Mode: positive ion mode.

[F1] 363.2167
363.217[1.00] <C21H31O5+ precursor>,
327.195[0.12] <C21H27O3+ (loss of 2 H2O)>,
173.096[0.11] <C12H13O+ (loss of C9H18O4)>,
155.085[0.11] <C12H11+>,
93.070[0.08] <C7H9+>,
199.109[0.07],
212.822[0.07],
103.076[0.07] <C5H11O2+>,
181.100[0.06],
89.030[0.05]
Call: Tentative composition C21H31O5+. Retention 112 s.
Ranked candidates for C21H30O5 [M+H]+: 1alpha-Hydroxycorticosterone, CC12CC(O)C3C(CCC4=CC(=O)CC(O)C43C)C1CCC2C(=O)CO: 20%; CC12CCC3C(CCC4=CC(=O)CCC43CO)C1(O)CCC2C(=O)CO: 10%; 6-Hydroxycorticosterone, CC12CCC(=O)C=C1C(O)CC1C2C(O)CC2(C)C(C(=O)CO)CCC12: 6%; something else: 64%

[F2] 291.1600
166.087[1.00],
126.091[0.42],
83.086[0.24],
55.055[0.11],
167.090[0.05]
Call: Tentative composition C17H23O4+. A better scan would help confirm this. Some main peaks are unassigned, so the spectrum may be mixed. Retention 186 s.

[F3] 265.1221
107.049[1.00] <C7H7O+ (loss of C11H10O)>,
265.124[0.49] <C18H17O2+ precursor>,
121.065[0.41] <C8H9O+ (loss of C10H8O)>,
133.065[0.38] <C9H9O+ (loss of C9H8O)>,
207.117[0.23] <C16H15+ (loss of C2H2O2)>,
247.149[0.21],
208.126[0.15] <C16H16+•>,
171.081[0.15] <C12H11O+ (loss of C6H6O)>,
125.021[0.09],
247.170[0.08],
232.125[0.07],
193.101[0.07] <C15H13+ (loss of C3H4O2)>,
210.068[0.07],
126.091[0.06],
131.086[0.06] <C10H11+ (loss of C8H6O2)>,
181.101[0.06] <C14H13+ (loss of C4H4O2)>,
109.101[0.06],
209.130[0.06]
Call: Tentative composition C18H17O2+. A better scan would help confirm this. Retention 190 s.

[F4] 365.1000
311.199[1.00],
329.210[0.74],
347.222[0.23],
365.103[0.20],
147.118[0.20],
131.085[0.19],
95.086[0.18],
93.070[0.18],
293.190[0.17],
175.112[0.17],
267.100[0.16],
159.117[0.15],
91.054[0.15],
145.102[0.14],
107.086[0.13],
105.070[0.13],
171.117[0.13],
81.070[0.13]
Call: Fragments with one fitting formula: 171.117 C13H15+, 159.117 C12H15+, 147.118 C11H15+, 145.102 C11H13+, 131.085 C10H11+, 107.086 C8H11+, 105.070 C8H9+, 95.086 C7H11+, 93.070 C7H9+, 91.054 C7H7+, 81.070 C6H9+. No confident formula. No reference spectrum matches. Retention 195 s.

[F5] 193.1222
147.117[1.00] <C11H15+ (loss of CH2O2)>,
135.044[0.32] <C8H7O2+ (loss of C4H10)>,
193.122[0.24] <C12H17O2+ precursor>,
105.070[0.21] <C8H9+ (loss of C4H8O2)>,
119.086[0.13] <C9H11+ (loss of C3H6O2)>,
58.066[0.12],
165.128[0.10] <C11H17O+ (loss of CO)>,
133.101[0.09] <C10H13+ (loss of C2H4O2)>,
148.120[0.06],
111.968[0.05],
93.070[0.05] <C7H9+ (loss of C5H8O2)>,
175.111[0.05] <C12H15O+ (loss of H2O)>,
149.133[0.04] <C11H17+ (loss of CO2)>,
91.054[0.04] <C7H7+ (loss of C5H10O2)>,
107.085[0.04] <C8H11+ (loss of C4H6O2)>,
133.065[0.04]
Call: C12H17O2+; most likely C12H16O2 as [M+H]+. No structure assigned. Retention 248 s.

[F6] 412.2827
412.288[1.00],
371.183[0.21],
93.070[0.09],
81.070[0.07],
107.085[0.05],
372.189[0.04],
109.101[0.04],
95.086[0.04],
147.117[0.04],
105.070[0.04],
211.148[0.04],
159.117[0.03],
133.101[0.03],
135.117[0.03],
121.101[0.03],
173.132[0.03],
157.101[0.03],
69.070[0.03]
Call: Fragments with one fitting formula: 173.132 C13H17+, 159.117 C12H15+, 157.101 C12H13+, 147.117 C11H15+, 135.117 C10H15+, 133.101 C10H13+, 121.101 C9H13+, 109.101 C8H13+, 107.085 C8H11+, 105.070 C8H9+, 95.086 C7H11+, 93.070 C7H9+, 81.070 C6H9+, 69.070 C5H9+. No confident formula. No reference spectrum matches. Retention 293 s.

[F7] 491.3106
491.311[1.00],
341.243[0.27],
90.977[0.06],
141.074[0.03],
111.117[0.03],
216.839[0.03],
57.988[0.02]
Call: Fragments with one fitting formula: 111.117 C8H15+. Formula candidates: C27H43N2O6+ (48% of fragment height). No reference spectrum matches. Retention 495 s.

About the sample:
Species: Rattus norvegicus
Mass spectrometer: Q Exactive
Preparation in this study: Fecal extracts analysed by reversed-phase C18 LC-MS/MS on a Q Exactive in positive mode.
Setting: chronic disruption of rhythms
Material: feces
Treatment: prebiotic diet
Project: ONR Primary - Rat - fecal
Keywords: ONR, Stool, metabolomics, sleep, GNPS
Repository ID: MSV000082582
